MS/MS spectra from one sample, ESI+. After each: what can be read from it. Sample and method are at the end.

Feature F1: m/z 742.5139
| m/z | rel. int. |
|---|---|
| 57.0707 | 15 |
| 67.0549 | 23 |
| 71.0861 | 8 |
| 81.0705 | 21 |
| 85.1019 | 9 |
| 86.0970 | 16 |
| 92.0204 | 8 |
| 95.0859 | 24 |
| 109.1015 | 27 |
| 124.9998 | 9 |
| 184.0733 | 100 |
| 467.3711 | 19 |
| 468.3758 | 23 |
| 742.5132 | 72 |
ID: Low-mass fragments fit 109.1015 C8H13+, 95.0859 C7H11+, 86.0970 C5H12N+, 85.1019 C6H13+, 81.0705 C6H9+, 71.0861 C5H11+, 67.0549 C5H7+. Retention time: 16.2 min.

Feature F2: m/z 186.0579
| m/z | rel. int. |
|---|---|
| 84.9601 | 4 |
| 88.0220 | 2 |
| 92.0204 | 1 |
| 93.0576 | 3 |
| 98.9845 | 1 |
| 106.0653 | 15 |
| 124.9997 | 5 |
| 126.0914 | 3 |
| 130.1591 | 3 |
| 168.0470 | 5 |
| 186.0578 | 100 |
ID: Tentative composition C8H12NO2S+. This spectrum alone may not be enough to confirm it. (p = 0.78). Retention time: 16.3 min.
Annotated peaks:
- 88.0220 = C3H6NS+ (C5H6O2 lost)
- 93.0576 = C6H7N+•
- 106.0653 = C7H8N+ (CH4O2S lost)
- 126.0914 = C7H12NO+ (COS lost)
- 186.0578 = C8H12NO2S+ precursor

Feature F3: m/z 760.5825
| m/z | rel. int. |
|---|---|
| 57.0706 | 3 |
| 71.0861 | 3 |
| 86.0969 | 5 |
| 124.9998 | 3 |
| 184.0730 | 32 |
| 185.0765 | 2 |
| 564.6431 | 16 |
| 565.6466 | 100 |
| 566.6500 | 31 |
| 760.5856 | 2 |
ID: Ion formula C42H83NO8P+; adduct and structure open. Retention time: 16.3 min.

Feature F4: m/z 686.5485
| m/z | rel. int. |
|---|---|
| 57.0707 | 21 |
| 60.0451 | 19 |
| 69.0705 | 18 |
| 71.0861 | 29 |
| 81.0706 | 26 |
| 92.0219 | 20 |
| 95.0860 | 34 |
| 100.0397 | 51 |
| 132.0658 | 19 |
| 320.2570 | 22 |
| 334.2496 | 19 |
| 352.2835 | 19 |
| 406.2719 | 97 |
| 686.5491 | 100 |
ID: Low-mass fragments fit 132.0658 C5H10NO3+, 100.0397 C4H6NO2+, 95.0860 C7H11+, 81.0706 C6H9+, 71.0861 C5H11+, 69.0705 C5H9+, 60.0451 C2H6NO+. Retention time: 16.5 min.

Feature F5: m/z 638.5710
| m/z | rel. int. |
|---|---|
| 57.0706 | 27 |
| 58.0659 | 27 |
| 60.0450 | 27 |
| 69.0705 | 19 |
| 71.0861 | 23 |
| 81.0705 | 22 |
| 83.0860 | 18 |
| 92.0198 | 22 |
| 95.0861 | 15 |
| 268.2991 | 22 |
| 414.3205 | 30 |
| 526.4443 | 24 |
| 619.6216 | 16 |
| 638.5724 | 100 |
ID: Tentative composition C39H76NO5+. Another ion of the same compound would help confirm this. (p = 0.79). Retention time: 16.6 min.
Annotated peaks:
- 57.0706 = C4H9+
- 58.0659 = C3H8N+
- 60.0450 = C2H6NO+
- 69.0705 = C5H9+
- 71.0861 = C5H11+
- 81.0705 = C6H9+
- 83.0860 = C6H11+
- 95.0861 = C7H11+
- 638.5724 = C39H76NO5+ precursor

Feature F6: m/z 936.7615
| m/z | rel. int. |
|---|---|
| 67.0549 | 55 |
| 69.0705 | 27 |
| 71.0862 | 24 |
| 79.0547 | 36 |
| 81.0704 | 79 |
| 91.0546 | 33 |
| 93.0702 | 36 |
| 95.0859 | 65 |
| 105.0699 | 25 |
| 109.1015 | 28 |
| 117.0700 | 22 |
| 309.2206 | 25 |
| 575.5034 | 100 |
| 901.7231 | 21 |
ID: Tentative composition C59H102NO7+. Retention time: 16.6 min.
Annotated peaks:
- 67.0549 = C5H7+
- 69.0705 = C5H9+
- 71.0862 = C5H11+
- 79.0547 = C6H7+
- 81.0704 = C6H9+
- 91.0546 = C7H7+
- 93.0702 = C7H9+
- 95.0859 = C7H11+
- 105.0699 = C8H9+
- 109.1015 = C8H13+
- 117.0700 = C9H9+
- 575.5034 = C37H67O4+

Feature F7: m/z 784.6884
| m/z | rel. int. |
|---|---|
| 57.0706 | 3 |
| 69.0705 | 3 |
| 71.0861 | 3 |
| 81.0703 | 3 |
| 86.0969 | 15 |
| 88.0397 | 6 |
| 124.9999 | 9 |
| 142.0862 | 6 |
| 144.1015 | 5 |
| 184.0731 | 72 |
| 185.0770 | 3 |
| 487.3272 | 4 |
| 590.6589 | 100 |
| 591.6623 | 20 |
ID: Low-mass fragments fit 142.0862 C7H12NO2+, 88.0397 C3H6NO2+, 86.0969 C5H12N+. Retention time: 16.7 min.

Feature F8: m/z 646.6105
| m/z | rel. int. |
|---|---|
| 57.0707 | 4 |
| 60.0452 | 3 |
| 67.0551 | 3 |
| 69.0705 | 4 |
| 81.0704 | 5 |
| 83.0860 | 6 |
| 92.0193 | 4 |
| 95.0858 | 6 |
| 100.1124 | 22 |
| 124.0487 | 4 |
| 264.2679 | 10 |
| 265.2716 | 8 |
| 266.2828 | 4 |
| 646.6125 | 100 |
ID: Low-mass fragments fit 100.1124 C6H14N+, 95.0858 C7H11+, 83.0860 C6H11+, 81.0704 C6H9+, 69.0705 C5H9+. Retention time: 16.8 min.

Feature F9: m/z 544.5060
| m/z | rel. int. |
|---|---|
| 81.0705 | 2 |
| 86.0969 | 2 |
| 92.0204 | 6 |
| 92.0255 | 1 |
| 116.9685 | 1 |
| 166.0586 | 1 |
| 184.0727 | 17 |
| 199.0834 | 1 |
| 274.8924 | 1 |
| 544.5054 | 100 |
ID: Low-mass fragments fit 86.0969 C5H12N+, 81.0705 C6H9+. Retention time: 17.2 min.

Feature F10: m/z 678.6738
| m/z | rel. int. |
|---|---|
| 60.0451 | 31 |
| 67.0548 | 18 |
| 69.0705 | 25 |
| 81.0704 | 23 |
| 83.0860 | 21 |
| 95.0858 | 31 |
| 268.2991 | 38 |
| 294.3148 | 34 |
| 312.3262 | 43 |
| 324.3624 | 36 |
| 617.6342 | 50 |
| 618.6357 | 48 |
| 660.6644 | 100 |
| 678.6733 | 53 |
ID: Precursor loses H2O to 660.6644. Low-mass fragments fit 95.0858 C7H11+, 83.0860 C6H11+, 81.0704 C6H9+, 69.0705 C5H9+, 67.0548 C5H7+, 60.0451 C2H6NO+. Retention time: 17.2 min.

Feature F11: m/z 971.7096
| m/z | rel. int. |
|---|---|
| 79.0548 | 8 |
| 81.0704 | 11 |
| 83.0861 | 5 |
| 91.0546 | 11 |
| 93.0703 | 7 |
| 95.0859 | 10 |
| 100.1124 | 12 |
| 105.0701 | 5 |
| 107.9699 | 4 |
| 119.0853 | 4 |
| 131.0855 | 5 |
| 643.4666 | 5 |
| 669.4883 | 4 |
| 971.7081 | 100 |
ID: Ion formula C63H96NaO6+; adduct and structure open. Class: Glycerolipids. Another ion of the same compound would help confirm this. (p = 0.98). Retention time: 17.3 min.
Annotated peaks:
- 79.0548 = C6H7+
- 81.0704 = C6H9+
- 83.0861 = C6H11+
- 91.0546 = C7H7+
- 93.0703 = C7H9+
- 95.0859 = C7H11+
- 105.0701 = C8H9+
- 119.0853 = C9H11+
- 131.0855 = C10H11+
- 971.7081 = C63H96NaO6+ precursor

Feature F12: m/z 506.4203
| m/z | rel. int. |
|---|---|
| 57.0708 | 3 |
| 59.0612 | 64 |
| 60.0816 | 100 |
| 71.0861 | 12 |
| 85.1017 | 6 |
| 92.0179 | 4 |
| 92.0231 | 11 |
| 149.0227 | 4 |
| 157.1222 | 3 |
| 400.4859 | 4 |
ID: Tentative composition C31H56NO4+. This spectrum alone may not be enough to confirm it. (p = 0.52). Retention time: 17.5 min.
Annotated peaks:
- 71.0861 = C5H11+
- 85.1017 = C6H13+

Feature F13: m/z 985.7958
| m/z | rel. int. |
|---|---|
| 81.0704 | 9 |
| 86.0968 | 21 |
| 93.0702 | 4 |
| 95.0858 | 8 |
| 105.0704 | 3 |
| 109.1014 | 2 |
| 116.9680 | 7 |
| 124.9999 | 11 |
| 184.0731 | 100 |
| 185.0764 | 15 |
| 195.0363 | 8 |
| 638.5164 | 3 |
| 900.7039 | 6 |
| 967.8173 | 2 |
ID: Low-mass fragments fit 95.0858 C7H11+, 86.0968 C5H12N+, 81.0704 C6H9+. Retention time: 17.7 min.

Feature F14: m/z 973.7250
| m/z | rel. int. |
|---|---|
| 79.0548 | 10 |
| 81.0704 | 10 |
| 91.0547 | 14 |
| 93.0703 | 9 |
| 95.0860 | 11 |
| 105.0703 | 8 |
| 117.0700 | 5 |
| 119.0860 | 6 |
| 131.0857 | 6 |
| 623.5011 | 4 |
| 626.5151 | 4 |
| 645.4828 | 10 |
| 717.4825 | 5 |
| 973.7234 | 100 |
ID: Tentative composition C63H98NaO6+. Retention time: 17.7 min.
Annotated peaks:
- 79.0548 = C6H7+
- 81.0704 = C6H9+
- 91.0547 = C7H7+
- 93.0703 = C7H9+
- 95.0860 = C7H11+
- 105.0703 = C8H9+
- 117.0700 = C9H9+
- 119.0860 = C9H11+
- 131.0857 = C10H11+
- 623.5011 = C39H68NaO4+
- 973.7234 = C63H98NaO6+ precursor

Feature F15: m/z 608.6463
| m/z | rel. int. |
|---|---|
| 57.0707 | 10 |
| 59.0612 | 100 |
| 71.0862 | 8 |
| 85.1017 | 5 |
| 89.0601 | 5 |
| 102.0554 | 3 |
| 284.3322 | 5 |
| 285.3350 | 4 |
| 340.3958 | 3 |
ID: Low-mass fragments fit 85.1017 C6H13+, 71.0862 C5H11+. Retention time: 17.8 min.

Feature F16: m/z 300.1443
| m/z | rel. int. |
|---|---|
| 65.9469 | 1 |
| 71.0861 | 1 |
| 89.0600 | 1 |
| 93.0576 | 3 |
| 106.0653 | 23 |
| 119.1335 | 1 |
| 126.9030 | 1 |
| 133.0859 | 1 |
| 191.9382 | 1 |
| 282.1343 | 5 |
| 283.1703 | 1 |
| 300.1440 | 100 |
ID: Tentative composition C14H22NO6+. This spectrum alone may not be enough to confirm it. (p = 0.56). Retention time: 18.2 min.
Annotated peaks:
- 89.0600 = C4H9O2+
- 93.0576 = C6H7N+•
- 106.0653 = C7H8N+ (C7H14O6 lost)
- 282.1343 = C14H20NO5+ (H2O lost)
- 300.1440 = C14H22NO6+ precursor

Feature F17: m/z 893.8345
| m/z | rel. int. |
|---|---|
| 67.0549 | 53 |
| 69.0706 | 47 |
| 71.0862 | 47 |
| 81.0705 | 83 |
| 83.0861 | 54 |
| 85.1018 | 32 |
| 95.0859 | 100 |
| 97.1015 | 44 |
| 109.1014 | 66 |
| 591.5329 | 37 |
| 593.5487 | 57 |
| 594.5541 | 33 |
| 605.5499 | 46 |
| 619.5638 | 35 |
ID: Tentative composition C56H110NO6+. Retention time: 19.2 min.

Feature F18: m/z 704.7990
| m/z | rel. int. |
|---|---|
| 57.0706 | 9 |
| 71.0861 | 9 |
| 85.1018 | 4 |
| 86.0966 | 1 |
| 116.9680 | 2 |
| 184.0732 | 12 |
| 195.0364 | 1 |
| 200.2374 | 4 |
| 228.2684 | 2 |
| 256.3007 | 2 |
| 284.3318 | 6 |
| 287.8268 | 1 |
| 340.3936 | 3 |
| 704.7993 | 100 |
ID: Low-mass fragments fit 86.0966 C5H12N+, 85.1018 C6H13+, 71.0861 C5H11+. Retention time: 19.5 min.

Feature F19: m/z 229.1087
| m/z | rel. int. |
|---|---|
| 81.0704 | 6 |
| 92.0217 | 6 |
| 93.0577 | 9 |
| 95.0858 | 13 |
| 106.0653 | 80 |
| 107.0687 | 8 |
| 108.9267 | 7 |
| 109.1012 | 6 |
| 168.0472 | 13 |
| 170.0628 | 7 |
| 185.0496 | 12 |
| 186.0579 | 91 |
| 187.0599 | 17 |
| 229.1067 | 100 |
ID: Low-mass fragments fit 109.1012 C8H13+, 106.0653 C7H8N+, 95.0858 C7H11+, 81.0704 C6H9+. Retention time: 20.4 min.

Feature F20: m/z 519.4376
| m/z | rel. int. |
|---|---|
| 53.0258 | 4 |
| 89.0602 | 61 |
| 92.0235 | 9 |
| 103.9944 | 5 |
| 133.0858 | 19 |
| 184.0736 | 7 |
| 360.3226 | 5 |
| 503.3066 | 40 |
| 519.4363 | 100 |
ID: Low-mass fragments fit 133.0858 C6H13O3+, 89.0602 C4H9O2+. Commonly read as 133.0858 (polyethylene glycol unit), 89.0602 (polyethylene glycol unit), though other structures fit. Retention time: 21.7 min.

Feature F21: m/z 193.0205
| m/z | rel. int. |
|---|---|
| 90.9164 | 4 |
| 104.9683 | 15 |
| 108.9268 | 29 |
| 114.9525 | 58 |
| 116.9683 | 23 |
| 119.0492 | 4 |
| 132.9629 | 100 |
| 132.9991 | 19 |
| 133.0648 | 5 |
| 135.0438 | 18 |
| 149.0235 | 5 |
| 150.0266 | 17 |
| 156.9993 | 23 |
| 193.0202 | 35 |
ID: Precursor loses 2 H2O to 156.9993, C2H4O2 to 132.9991. Retention time: 21.8 min.

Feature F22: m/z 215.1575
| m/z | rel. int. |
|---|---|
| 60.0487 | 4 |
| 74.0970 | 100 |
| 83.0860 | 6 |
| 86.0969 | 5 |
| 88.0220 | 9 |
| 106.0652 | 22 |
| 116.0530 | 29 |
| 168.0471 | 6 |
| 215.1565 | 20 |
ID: Tentatively 3-cyclohexyl-1,1-diethylthiourea, CCN(CC)C(=S)NC1CCCCC1 (C11H22N2S, [M+H]+). Class: Thioureas. (p = 0.57). Retention time: 22.3 min.
Annotated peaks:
- 74.0970 = C4H12N+ (C7H11NS lost)
- 83.0860 = C6H11+ (C5H12N2S lost)
- 86.0969 = C5H12N+ (C6H11NS lost)
- 88.0220 = C3H6NS+ (C8H17N lost)
- 106.0652 = C7H8N+ (C4H15NS lost)
- 116.0530 = C5H10NS+ (C6H13N lost)
- 215.1565 = C11H23N2S+ precursor
Candidates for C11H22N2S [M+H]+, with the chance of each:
- 3-cyclohexyl-1,1-diethylthiourea, CCN(CC)C(=S)NC1CCCCC1: 0.57
- other: 0.43

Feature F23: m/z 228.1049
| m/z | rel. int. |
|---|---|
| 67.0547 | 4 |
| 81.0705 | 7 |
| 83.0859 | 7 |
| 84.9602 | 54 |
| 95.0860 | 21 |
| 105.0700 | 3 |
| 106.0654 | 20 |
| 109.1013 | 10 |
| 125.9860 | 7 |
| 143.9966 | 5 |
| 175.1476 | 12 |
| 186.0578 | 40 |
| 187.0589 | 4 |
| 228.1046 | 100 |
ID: Precursor loses C3H6 to 186.0578. Low-mass fragments fit 109.1013 C8H13+, 106.0654 C7H8N+, 105.0700 C8H9+, 95.0860 C7H11+, 83.0859 C6H11+, 81.0705 C6H9+, 67.0547 C5H7+. Retention time: 22.7 min.

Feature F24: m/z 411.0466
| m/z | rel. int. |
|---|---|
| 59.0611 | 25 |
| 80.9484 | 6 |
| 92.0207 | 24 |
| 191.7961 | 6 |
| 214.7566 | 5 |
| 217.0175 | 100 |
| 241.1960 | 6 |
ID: Tentative formulas, best first: C18H21BrClN2O2+, score 0.10. Retention time: 23.5 min.

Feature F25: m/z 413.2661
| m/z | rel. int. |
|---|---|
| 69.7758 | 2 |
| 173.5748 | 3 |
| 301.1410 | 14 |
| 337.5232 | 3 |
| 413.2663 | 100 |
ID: Ion C24H38NaO4+, likely [M+Na]+ of C24H38O4; structure open. Class: Benzene and substituted derivatives. This scan alone may not settle the call. (p = 0.88). Retention time: 23.8 min.
Annotated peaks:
- 301.1410 = C16H22NaO4+ (C8H16 lost)
- 413.2663 = C24H38NaO4+ precursor
Candidates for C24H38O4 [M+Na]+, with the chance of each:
- Dioctyl Phthalate, CCCCCCCCOC(=O)c1ccccc1C(=O)OCCCCCCCC: 0.43
- Diisooctyl phthalate, CC(C)CCCCCOC(=O)c1ccccc1C(=O)OCCCCCC(C)C: 0.12
- bis(2-methylheptyl) benzene-1,2-dicarboxylate, CCCCCC(C)COC(=O)c1ccccc1C(=O)OCC(C)CCCCC: 0.04
- other: 0.41

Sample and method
Source: Homo sapiens
Mass spectrometer: Q-Exactive MS
Study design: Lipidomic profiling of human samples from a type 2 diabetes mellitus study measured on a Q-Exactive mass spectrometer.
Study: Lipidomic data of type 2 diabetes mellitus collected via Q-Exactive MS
Keywords: metabolomics
